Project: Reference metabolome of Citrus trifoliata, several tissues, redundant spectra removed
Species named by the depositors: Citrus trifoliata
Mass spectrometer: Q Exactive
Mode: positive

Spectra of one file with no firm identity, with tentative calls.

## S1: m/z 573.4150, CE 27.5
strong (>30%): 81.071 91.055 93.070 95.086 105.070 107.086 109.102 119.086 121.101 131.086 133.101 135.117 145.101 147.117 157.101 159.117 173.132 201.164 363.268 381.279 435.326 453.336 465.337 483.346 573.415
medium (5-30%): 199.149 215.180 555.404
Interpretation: Ion formula C35H57O6+; adduct and structure open.
Peaks:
81.071: C6H9+
91.055: C7H7+
93.070: C7H9+
95.086: C7H11+
105.070: C8H9+
107.086: C8H11+
109.102: C8H13+
119.086: C9H11+
121.101: C9H13+
131.086: C10H11+
133.101: C10H13+
135.117: C10H15+
145.101: C11H13+
147.117: C11H15+
157.101: C12H13+
159.117: C12H15+
173.132: C13H17+
199.149: C15H19+
201.164: C15H21+
215.180: C16H23+
381.279: C26H37O2+
453.336: C30H45O3+
483.346: C31H47O4+ (loss of C4H10O2)
555.404: C35H55O5+ (loss of H2O)
573.415: C35H57O6+ precursor

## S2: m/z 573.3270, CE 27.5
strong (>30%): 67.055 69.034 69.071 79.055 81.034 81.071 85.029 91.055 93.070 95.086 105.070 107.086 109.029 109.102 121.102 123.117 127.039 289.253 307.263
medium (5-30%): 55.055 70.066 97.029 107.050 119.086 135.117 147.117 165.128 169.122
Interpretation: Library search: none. No confident formula. Small ions: 169.122 C10H17O2+, 165.128 C11H17O+, 135.117 C10H15+, 127.039 C6H7O3+, 123.117 C9H15+, 121.102 C9H13+, 119.086 C9H11+, 109.102 C8H13+, 109.029 C6H5O2+, 107.086 C8H11+, 107.050 C7H7O+, 105.070 C8H9+, 97.029 C5H5O2+, 95.086 C7H11+, 93.070 C7H9+.

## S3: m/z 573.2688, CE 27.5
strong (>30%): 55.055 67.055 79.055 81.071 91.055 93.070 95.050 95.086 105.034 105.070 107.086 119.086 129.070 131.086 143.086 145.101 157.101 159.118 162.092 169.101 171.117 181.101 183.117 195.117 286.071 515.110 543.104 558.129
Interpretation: C31H41O10+; most likely C31H40O10 as [M+H]+. No structure assigned.
Peaks:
55.055: C4H7+
67.055: C5H7+
79.055: C6H7+
81.071: C6H9+
91.055: C7H7+
93.070: C7H9+
95.050: C6H7O+
95.086: C7H11+
105.034: C7H5O+
105.070: C8H9+
107.086: C8H11+
119.086: C9H11+
129.070: C10H9+
131.086: C10H11+
143.086: C11H11+
145.101: C11H13+
157.101: C12H13+
159.118: C12H15+
169.101: C13H13+
171.117: C13H15+
181.101: C14H13+
183.117: C14H15+
195.117: C15H15+

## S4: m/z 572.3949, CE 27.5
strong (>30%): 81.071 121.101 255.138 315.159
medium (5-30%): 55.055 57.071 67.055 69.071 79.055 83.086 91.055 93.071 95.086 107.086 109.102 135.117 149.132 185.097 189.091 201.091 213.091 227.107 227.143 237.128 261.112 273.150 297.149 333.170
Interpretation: Tentative composition C34H54NO6+.
Peaks:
55.055: C4H7+
57.071: C4H9+
67.055: C5H7+
69.071: C5H9+
79.055: C6H7+
81.071: C6H9+
83.086: C6H11+
91.055: C7H7+
93.071: C7H9+
95.086: C7H11+
107.086: C8H11+
109.102: C8H13+
121.101: C9H13+
135.117: C10H15+
149.132: C11H17+
185.097: C13H13O+
189.091: C12H13O2+
201.091: C13H13O2+
213.091: C14H13O2+
227.107: C15H15O2+
227.143: C16H19O+
237.128: C17H17O+
255.138: C17H19O2+
261.112: C15H17O4+
273.150: C17H21O3+
297.149: C19H21O3+
315.159: C19H23O4+
333.170: C19H25O5+

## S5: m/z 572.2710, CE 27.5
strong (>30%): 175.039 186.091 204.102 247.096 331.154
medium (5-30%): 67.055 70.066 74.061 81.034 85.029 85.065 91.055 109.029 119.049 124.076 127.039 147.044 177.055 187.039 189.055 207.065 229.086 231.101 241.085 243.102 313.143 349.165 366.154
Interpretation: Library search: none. Ranked ion formulas (unconfirmed): C27H42NO12+ 0.31. Small ions: 127.039 C6H7O3+, 124.076 C7H10NO+, 109.029 C6H5O2+, 85.029 C4H5O2+.

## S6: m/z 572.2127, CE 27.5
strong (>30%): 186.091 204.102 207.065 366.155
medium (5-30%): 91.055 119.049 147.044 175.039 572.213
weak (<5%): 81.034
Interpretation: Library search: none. Ranked ion formulas (unconfirmed): C29H34NO11+ 0.81. Assuming C29H34NO11+: assigned ions: 366.155 C18H24NO7+, 207.065 C11H11O4+, 204.102 C12H14NO2+, 186.091 C12H12NO+, 175.039 C10H7O3+, 147.044 C9H7O2+, 119.049 C8H7O+, 91.055 C7H7+.

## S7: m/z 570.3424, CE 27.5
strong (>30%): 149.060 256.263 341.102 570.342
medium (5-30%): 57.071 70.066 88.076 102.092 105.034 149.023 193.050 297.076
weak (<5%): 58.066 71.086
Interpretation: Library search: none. Ranked ion formulas (unconfirmed): C33H48NO7+ 0.77. Assuming C33H48NO7+: fragment formulas: 341.102 C19H17O6+, 297.076 C17H13O5+, 256.263 C16H34NO+, 193.050 C10H9O4+, 149.060 C9H9O2+, 149.023 C8H5O3+, 105.034 C7H5O+, 102.092 C5H12NO+, 88.076 C4H10NO+, 70.066 C4H8N+, 57.071 C4H9+.

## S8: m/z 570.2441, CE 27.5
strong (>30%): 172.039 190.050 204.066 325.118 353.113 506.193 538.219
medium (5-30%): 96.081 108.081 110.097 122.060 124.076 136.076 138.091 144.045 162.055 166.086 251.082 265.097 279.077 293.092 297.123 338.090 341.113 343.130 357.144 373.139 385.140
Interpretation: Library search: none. Ranked ion formulas (unconfirmed): C29H36N3O9+ 0.28. Mass differences fit CH4O to 538.219. Small ions: 166.086 C9H12NO2+, 138.091 C8H12NO+, 136.076 C8H10NO+, 124.076 C7H10NO+, 122.060 C7H8NO+, 110.097 C7H12N+, 108.081 C7H10N+.

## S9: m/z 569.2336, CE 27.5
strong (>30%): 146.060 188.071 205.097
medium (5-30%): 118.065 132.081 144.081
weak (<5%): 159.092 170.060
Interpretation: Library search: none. Ranked ion formulas (unconfirmed): C26H37N2O12+ 0.63. Assuming C26H37N2O12+: assigned ions: 205.097 C11H13N2O2+, 188.071 C11H10NO2+, 170.060 C11H8NO+, 159.092 C10H11N2+, 146.060 C9H8NO+, 144.081 C10H10N+, 132.081 C9H10N+, 118.065 C8H8N+.

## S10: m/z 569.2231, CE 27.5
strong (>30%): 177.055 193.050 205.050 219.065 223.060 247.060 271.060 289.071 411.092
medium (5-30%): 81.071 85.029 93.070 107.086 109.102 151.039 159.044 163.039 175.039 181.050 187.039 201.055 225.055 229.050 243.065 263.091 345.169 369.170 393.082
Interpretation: Tentative composition C27H37O13+.
Peaks:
81.071: C6H9+
85.029: C4H5O2+
93.070: C7H9+
107.086: C8H11+
109.102: C8H13+
151.039: C8H7O3+
159.044: C10H7O2+
163.039: C9H7O3+
175.039: C10H7O3+
177.055: C10H9O3+
181.050: C9H9O4+
187.039: C11H7O3+
193.050: C10H9O4+
201.055: C12H9O3+
205.050: C11H9O4+
219.065: C12H11O4+
223.060: C11H11O5+
225.055: C14H9O3+
229.050: C13H9O4+
243.065: C14H11O4+
247.060: C13H11O5+
263.091: C14H15O5+
271.060: C15H11O5+
289.071: C15H13O6+
345.169: C20H25O5+
369.170: C22H25O5+
393.082: C18H17O10+
411.092: C18H19O11+

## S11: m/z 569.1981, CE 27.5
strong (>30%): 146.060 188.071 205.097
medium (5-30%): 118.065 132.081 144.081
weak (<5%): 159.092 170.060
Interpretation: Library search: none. Ranked ion formulas (unconfirmed): C25H33N2O13+ 0.45. Small ions: 144.081 C10H10N+, 132.081 C9H10N+, 118.065 C8H8N+.

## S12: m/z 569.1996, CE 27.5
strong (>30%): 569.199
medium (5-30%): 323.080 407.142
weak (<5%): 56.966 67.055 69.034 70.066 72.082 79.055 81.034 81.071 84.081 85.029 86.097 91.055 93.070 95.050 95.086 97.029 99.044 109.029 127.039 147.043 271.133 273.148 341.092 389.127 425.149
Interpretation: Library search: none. No confident formula. Small ions: 127.039 C6H7O3+, 109.029 C6H5O2+, 99.044 C5H7O2+, 97.029 C5H5O2+, 95.086 C7H11+, 95.050 C6H7O+, 93.070 C7H9+, 86.097 C5H12N+, 85.029 C4H5O2+.

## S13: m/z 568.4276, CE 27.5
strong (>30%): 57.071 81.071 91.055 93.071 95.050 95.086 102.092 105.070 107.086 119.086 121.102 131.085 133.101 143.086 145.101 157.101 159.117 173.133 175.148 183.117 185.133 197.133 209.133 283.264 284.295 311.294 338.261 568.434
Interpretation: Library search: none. Ranked ion formulas (unconfirmed): C36H59NO2P+ 0.10. Small ions: 173.133 C13H17+, 159.117 C12H15+, 157.101 C12H13+, 145.101 C11H13+, 143.086 C11H11+, 133.101 C10H13+, 131.085 C10H11+, 121.102 C9H13+, 119.086 C9H11+, 105.070 C8H9+, 102.092 C5H12NO+, 95.086 C7H11+, 95.050 C6H7O+, 91.055 C7H7+.

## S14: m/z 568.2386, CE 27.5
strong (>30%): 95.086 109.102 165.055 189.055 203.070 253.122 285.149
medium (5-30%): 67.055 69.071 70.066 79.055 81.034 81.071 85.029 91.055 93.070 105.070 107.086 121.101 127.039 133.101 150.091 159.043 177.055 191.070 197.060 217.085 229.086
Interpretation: Tentative composition C27H38NO12+.
Peaks:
67.055: C5H7+
69.071: C5H9+
79.055: C6H7+
81.034: C5H5O+
81.071: C6H9+
85.029: C4H5O2+
91.055: C7H7+
93.070: C7H9+
95.086: C7H11+
105.070: C8H9+
107.086: C8H11+
109.102: C8H13+
121.101: C9H13+
127.039: C6H7O3+
133.101: C10H13+
150.091: C9H12NO+
159.043: C10H7O2+
165.055: C9H9O3+
177.055: C10H9O3+
189.055: C11H9O3+
191.070: C11H11O3+
197.060: C13H9O2+
203.070: C12H11O3+
217.085: C13H13O3+
229.086: C14H13O3+
253.122: C17H17O2+
285.149: C18H21O3+

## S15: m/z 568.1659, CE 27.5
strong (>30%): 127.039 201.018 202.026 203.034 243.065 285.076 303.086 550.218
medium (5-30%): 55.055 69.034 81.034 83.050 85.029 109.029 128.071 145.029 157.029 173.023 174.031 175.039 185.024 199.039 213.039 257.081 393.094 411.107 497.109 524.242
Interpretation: C25H30NO14+; most likely C25H26O14 as [M+NH4]+. No structure assigned.
Peaks:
55.055: C4H7+
69.034: C4H5O+
81.034: C5H5O+
83.050: C5H7O+
85.029: C4H5O2+
109.029: C6H5O2+
127.039: C6H7O3+
145.029: C9H5O2+
175.039: C10H7O3+
199.039: C12H7O3+
202.026: C11H6O4+•
203.034: C11H7O4+
243.065: C14H11O4+
257.081: C15H13O4+
285.076: C16H13O5+
303.086: C16H15O6+
411.107: C22H19O8+
497.109: C25H21O11+ (loss of H9NO3)

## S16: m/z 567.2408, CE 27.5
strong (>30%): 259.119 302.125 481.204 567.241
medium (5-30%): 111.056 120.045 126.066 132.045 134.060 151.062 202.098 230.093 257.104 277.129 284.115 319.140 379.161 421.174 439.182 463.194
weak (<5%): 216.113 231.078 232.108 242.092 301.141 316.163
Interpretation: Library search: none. Ranked ion formulas (unconfirmed): C24H35N6O10+ 0.20. Small ions: 151.062 C6H7N4O+, 126.066 C5H8N3O+, 111.056 C5H7N2O+.

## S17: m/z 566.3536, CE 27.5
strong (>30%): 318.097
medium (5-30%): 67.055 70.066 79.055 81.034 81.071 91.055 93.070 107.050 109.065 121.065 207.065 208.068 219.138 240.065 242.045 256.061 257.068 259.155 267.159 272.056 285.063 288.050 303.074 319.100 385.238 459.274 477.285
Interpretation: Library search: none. No confident formula. Small ions: 121.065 C8H9O+, 109.065 C7H9O+, 107.050 C7H7O+, 93.070 C7H9+, 91.055 C7H7+.

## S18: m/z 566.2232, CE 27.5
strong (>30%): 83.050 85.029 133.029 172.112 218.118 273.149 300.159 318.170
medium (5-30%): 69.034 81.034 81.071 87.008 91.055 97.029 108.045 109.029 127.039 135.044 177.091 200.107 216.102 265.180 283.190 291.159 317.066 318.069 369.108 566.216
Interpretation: C27H36NO12+; most likely C27H35NO12 as [M+H]+. No structure assigned.
Peaks:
69.034: C4H5O+
81.034: C5H5O+
81.071: C6H9+
83.050: C5H7O+
85.029: C4H5O2+
87.008: C3H3O3+
91.055: C7H7+
97.029: C5H5O2+
108.045: C6H6NO+
109.029: C6H5O2+
127.039: C6H7O3+
133.029: C8H5O2+
135.044: C8H7O2+
172.112: C12H14N+
177.091: C11H13O2+
200.107: C13H14NO+
216.102: C13H14NO2+
218.118: C13H16NO2+
265.180: C16H25O3+
273.149: C17H21O3+
291.159: C17H23O4+
300.159: C18H22NO3+
317.066: C16H13O7+
318.170: C18H24NO4+

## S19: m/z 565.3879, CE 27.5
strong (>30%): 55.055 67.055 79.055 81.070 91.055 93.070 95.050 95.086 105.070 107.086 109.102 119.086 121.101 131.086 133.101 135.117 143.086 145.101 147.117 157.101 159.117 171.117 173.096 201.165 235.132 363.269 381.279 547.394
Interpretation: Tentative composition C36H53O5+.
Peaks:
55.055: C4H7+
67.055: C5H7+
79.055: C6H7+
81.070: C6H9+
91.055: C7H7+
93.070: C7H9+
95.050: C6H7O+
95.086: C7H11+
105.070: C8H9+
107.086: C8H11+
109.102: C8H13+
119.086: C9H11+
121.101: C9H13+
131.086: C10H11+
133.101: C10H13+
135.117: C10H15+
143.086: C11H11+
145.101: C11H13+
147.117: C11H15+
157.101: C12H13+
159.117: C12H15+
171.117: C13H15+
173.096: C12H13O+
201.165: C15H21+
363.269: C26H35O+
381.279: C26H37O2+
